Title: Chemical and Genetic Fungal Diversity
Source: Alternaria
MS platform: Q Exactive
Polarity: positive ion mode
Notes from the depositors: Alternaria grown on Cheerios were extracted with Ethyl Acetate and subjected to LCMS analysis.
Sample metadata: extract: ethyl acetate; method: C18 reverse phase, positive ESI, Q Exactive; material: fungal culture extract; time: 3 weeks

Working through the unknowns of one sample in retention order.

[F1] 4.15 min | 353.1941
strong (>30%): 293.174 [C17H25O4+ (loss of C2H4O2)] 129.054 [C6H9O3+] 111.044 [C6H7O2+]
medium (5-30%): 275.164 [C17H23O3+ (loss of C2H6O3)] 165.091 [C10H13O2+] 163.111 [C11H15O+] 161.096 [C11H13O+] 150.091 145.101 [C11H13+] 135.117 [C10H15+] 105.070 [C8H9+] 95.049 [C6H7O+] 85.065 [C5H9O+] 83.049 [C5H7O+]
weak (<5%): 317.138 294.177 133.101 [C10H13+] 119.085 [C9H11+]
What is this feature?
Best ion formula, uncertain: C19H29O6+. A better scan would help confirm this.

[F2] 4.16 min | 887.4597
strong (>30%): 455.225
medium (5-30%): 456.228 349.184 331.173
weak (<5%): 313.163 [C15H22N4NaO2+]
Best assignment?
C44H64N8NaO10+; most likely C22H32N4O5 as [2M+Na]+. No structure assigned. This ion alone may not settle the call.

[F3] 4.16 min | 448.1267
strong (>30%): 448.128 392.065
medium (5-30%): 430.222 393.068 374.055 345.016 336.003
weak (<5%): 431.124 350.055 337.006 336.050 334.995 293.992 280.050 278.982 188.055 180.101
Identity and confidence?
Reads as metal adduct ion.

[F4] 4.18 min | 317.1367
strong (>30%): 317.137 [precursor] 272.080 153.018 [C7H5O4+]
medium (5-30%): 299.127 [C18H19O4+ (loss of H2O)] 295.096 290.091 254.070 223.060 [C11H11O5+ (loss of C7H10)] 207.065 [C11H11O4+] 205.049 [C11H9O4+] 201.090 [C13H13O2+] 189.054 [C11H9O3+] 171.029 [C7H7O5+] 169.013 [C7H5O5+] 161.096 [C11H13O+] 95.049 [C6H7O+]
weak (<5%): 271.132 [C17H19O3+ (loss of CH2O2)] 81.070 [C6H9+]
Best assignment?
Best ion formula, uncertain: C18H21O5+. May be an in-source fragment.

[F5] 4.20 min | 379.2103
strong (>30%): 343.190 [C21H27O4+ (loss of 2 H2O)] 339.119 335.148 [C18H23O6+ (loss of C3H8)] 210.112 186.112 154.049
medium (5-30%): 379.208 [precursor] 361.202 360.178 241.122 187.148 [C14H19+] 159.116 [C12H15+] 157.101 [C12H13+] 151.072 145.101 [C11H13+] 133.101 [C10H13+] 119.085 [C9H11+] 107.085 [C8H11+]
Which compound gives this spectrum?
C21H31O6+; most likely C21H30O6 as [M+H]+. No structure assigned. A better scan would help confirm this.

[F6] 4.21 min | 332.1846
strong (>30%): 332.185 [precursor] 304.190 [C18H26NO3+ (loss of CO)] 188.055 163.148 [C12H19+] 152.034 [C7H6NO3+]
medium (5-30%): 315.122 314.175 [C19H24NO3+ (loss of H2O)] 291.063 170.044 [C7H8NO4+] 161.132 [C12H17+] 151.039 [C8H7O3+] 149.096 [C10H13O+] 147.116 [C11H15+] 144.065 [C6H10NO3+] 107.085 [C8H11+] 102.055 [C4H8NO2+] 84.044 [C4H6NO+] 81.070 [C6H9+]
Annotation?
Composition C19H26NO4+; not identified further.

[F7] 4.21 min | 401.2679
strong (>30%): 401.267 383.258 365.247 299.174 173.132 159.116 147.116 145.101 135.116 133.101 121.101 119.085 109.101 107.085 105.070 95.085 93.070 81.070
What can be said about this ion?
Precursor loses H2O to 383.258, 2 H2O to 365.247. By mass alone: 173.132 C13H17+, 159.116 C12H15+, 147.116 C11H15+, 145.101 C11H13+, 135.116 C10H15+, 133.101 C10H13+, 121.101 C9H13+, 119.085 C9H11+, 109.101 C8H13+, 107.085 C8H11+, 105.070 C8H9+, 95.085 C7H11+, 93.070 C7H9+, 81.070 C6H9+. Formula: undetermined. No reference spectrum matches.

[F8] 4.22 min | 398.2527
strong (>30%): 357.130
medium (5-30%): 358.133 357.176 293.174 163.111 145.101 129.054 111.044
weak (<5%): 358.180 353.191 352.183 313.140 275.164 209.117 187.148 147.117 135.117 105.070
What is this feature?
Composition C21H36NO6+; not identified further. A better scan would help confirm this. Some main peaks are unassigned, so the spectrum may be mixed.

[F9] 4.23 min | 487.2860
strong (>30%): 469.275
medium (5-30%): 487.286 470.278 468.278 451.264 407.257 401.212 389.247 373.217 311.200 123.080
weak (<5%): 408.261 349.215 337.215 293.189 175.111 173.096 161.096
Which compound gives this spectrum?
Precursor loses H2O to 469.275. By mass alone: 123.080 C8H11O+. Candidate ion formulas, none certain: C29H43O4S+ (70% of fragment height). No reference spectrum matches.

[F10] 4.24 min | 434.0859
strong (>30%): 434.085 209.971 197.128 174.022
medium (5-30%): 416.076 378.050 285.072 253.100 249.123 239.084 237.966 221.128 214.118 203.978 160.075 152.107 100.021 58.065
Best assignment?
Precursor loses H2O to 416.076. By mass alone: 152.107 C9H14NO+, 58.065 C3H8N+. Formula: undetermined. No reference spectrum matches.

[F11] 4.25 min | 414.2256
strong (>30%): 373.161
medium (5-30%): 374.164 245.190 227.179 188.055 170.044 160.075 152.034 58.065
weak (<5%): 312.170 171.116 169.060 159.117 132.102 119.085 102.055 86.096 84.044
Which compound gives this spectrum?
Best ion formula, uncertain: C24H32NO5+. A better scan would help confirm this. Some main peaks are unassigned, so the spectrum may be mixed.

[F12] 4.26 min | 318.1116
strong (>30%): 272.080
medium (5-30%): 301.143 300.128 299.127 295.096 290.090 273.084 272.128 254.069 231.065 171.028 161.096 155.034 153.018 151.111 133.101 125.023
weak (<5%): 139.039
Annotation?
By mass alone: 171.028 C7H7O5+, 155.034 C7H7O4+, 151.111 C10H15O+, 133.101 C10H13+, 125.023 C6H5O3+. Formula: undetermined. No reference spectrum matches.

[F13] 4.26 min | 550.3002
strong (>30%): 293.174 [C17H25O4+] 198.112 [C10H16NO3+] 163.111 [C11H15O+] 129.054 [C6H9O3+] 111.044 [C6H7O2+]
medium (5-30%): 243.137 [C16H19O2+] 227.127 [C12H19O4+] 191.106 [C12H15O2+] 181.122 [C11H17O2+] 153.091 [C9H13O2+] 147.116 [C11H15+] 145.101 [C11H13+] 135.117 [C10H15+] 85.065 [C5H9O+]
weak (<5%): 294.177 275.163 [C17H23O3+] 209.117 [C12H17O3+] 113.059 [C6H9O2+]
Which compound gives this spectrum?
Best ion formula, uncertain: C29H44NO9+.

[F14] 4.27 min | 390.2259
strong (>30%): 390.225 [precursor] 372.213 359.145 344.221 [C21H30NO3+ (loss of CH2O2)] 206.081 [C11H12NO3+] 149.023 [C8H5O3+]
medium (5-30%): 373.222 372.176 224.091 [C11H14NO4+] 196.097 [C10H14NO3+] 188.070 [C11H10NO2+] 184.060 [C8H10NO4+] 168.029 [C7H6NO4+] 140.034 [C6H6NO3+] 133.101 [C10H13+] 114.055 [C5H8NO2+] 87.044 [C4H7O2+] 85.065 [C5H9O+]
What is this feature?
Composition C22H32NO5+; not identified further.

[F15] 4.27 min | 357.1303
strong (>30%): 357.128 [precursor]
medium (5-30%): 339.195 296.193 112.047 111.044 [C6H7O2+]
weak (<5%): 317.171 313.140 [C17H22NaO4+ (loss of CO2)] 278.183 166.131 165.127 [C11H17O+] 151.039 [C8H7O3+] 149.096 [C10H13O+] 148.120 147.117 [C11H15+] 109.101 [C8H13+] 97.065 [C6H9O+] 95.085 [C7H11+] 81.070 [C6H9+]
What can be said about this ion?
Best ion formula, uncertain: C18H22NaO6+. A better scan would help confirm this.

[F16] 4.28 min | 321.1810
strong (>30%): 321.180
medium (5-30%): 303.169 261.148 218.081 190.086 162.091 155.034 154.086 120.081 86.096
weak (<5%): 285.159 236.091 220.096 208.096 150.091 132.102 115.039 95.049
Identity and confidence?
Reads as metal adduct ion.

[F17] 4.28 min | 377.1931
strong (>30%): 377.193 [precursor] 317.171 [C17H26NaO4+ (loss of C2H4O2)] 295.191 [C17H27O4+ (loss of C2H3NaO2)] 111.044 [C6H7O2+]
medium (5-30%): 360.180 318.175 316.158 277.180 [C17H25O3+] 241.122 [C16H17O2+]
weak (<5%): 359.185 359.145 358.203 341.173 296.195 173.132 [C13H17+] 147.117 [C11H15+] 145.101 [C11H13+] 113.059
What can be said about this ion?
Best ion formula, uncertain: C19H30NaO6+. A better scan would help confirm this.

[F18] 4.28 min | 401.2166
strong (>30%): 288.134 [C15H18N3O3+] 217.097 [C12H13N2O2+] 189.102 [C11H13N2O+] 143.081 [C6H11N2O2+] 86.096 [C5H12N+]
medium (5-30%): 289.137 218.100 157.133 [C8H17N2O+] 132.080 [C9H10N+] 115.086 [C5H11N2O+] 58.065 [C3H8N+]
weak (<5%): 373.222 344.196 312.170 261.145 224.139 [C11H18N3O2+] 188.070 101.071
Which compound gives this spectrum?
[M+H]+ of C21H28N4O4; a weak lead is CC(C)CC1NC(=O)C(C)NC(=O)CNC(=O)C(=Cc2ccccc2)N(C)C1=O or something close to it.
Candidates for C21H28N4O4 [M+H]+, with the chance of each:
CC(C)CC1NC(=O)C(C)NC(=O)CNC(=O)C(=Cc2ccccc2)N(C)C1=O: 0.22
CCC(C)C1NC(=O)C(C)NC(=O)CNC(=O)C(=Cc2ccccc2)N(C)C1=O (in silico): 0.03
other: 0.75

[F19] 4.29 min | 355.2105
strong (>30%): 295.190 [C17H27O4+ (loss of C2H4O2)] 165.127 [C11H17O+] 111.044 [C6H7O2+]
medium (5-30%): 296.193 277.179 [C17H25O3+ (loss of C2H6O3)] 211.132 [C12H19O3+] 193.122 [C12H17O2+] 183.138 [C11H19O2+] 147.117 [C11H15+] 129.054 [C6H9O3+] 113.059 [C6H9O2+] 105.070 [C8H9+] 81.070 [C6H9+]
weak (<5%): 245.153 199.148 112.047 85.065 [C5H9O+] 83.049 [C5H7O+]
Identity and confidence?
C19H31O6+; most likely C19H30O6 as [M+H]+. No structure assigned.

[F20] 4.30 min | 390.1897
strong (>30%): 390.189 [precursor]
medium (5-30%): 372.217 372.178 359.146 331.147 329.151 217.122 [C14H17O2+] 184.060 [C8H10NO4+] 163.111 [C11H15O+] 149.023 [C8H5O3+] 133.101 [C10H13+] 114.055 [C5H8NO2+] 111.044 [C6H7O2+] 87.044 [C4H7O2+]
weak (<5%): 344.221 233.117 [C14H17O3+] 206.081 [C11H12NO3+] 107.085 [C8H11+]
Best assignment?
C21H28NO6+; most likely C21H27NO6 as [M+H]+. No structure assigned.

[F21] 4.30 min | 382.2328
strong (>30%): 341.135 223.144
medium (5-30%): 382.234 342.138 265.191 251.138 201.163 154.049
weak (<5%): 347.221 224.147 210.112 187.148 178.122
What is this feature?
Best ion formula, uncertain: C19H32N3O5+. This ion alone may not settle the call. Some main peaks are unassigned, so the spectrum may be mixed.

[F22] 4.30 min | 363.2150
strong (>30%): 346.163 345.207 345.062 327.194 [C21H27O3+ (loss of 2 H2O)] 319.153 [C18H23O5+ (loss of C3H8)] 271.132 201.163 [C15H21+] 187.148 [C14H19+] 165.054 [C9H9O3+] 159.116 [C12H15+] 147.116 [C11H15+] 145.101 [C11H13+] 133.101 [C10H13+] 119.085 [C9H11+] 109.101 [C8H13+] 107.085 [C8H11+] 95.049 [C6H7O+] 83.049 [C5H7O+]
Identity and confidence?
C21H31O5+; most likely C21H30O5 as [M+H]+. No structure assigned.

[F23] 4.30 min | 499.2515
strong (>30%): 338.168 [C14H25N3NaO5+] 225.084 [C8H14N2NaO4+]
medium (5-30%): 499.252 [precursor] 339.171 207.074 [C8H12N2NaO3+] 140.032 [C4H7NNaO3+]
Annotation?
Best ion formula, uncertain: C24H36N4NaO6+.

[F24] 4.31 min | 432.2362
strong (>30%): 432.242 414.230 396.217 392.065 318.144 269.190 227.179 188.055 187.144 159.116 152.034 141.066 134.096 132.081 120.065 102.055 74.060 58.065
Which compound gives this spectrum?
By mass alone: 159.116 C12H15+, 141.066 C6H9N2O2+, 134.096 C9H12N+, 132.081 C9H10N+, 120.065 C4H10NO3+, 102.055 C4H8NO2+, 74.060 C3H8NO+, 58.065 C3H8N+. Formula: undetermined. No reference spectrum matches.

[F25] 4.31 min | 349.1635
strong (>30%): 330.170 313.142 [C19H21O4+ (loss of 2 H2O)] 303.065 285.148 [C18H21O3+ (loss of CH2O2 + H2O)] 182.044 173.096 [C12H13O+] 145.101 [C11H13+] 141.054 [C7H9O3+] 125.023 [C6H5O3+]
medium (5-30%): 331.174 331.116 207.101 [C12H15O3+] 154.049 153.054 [C8H9O3+] 147.116 [C11H15+] 133.101 [C10H13+] 107.049 [C7H7O+] 105.070 [C8H9+]
What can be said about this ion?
C19H25O6+; most likely C19H24O6 as [M+H]+. No structure assigned.
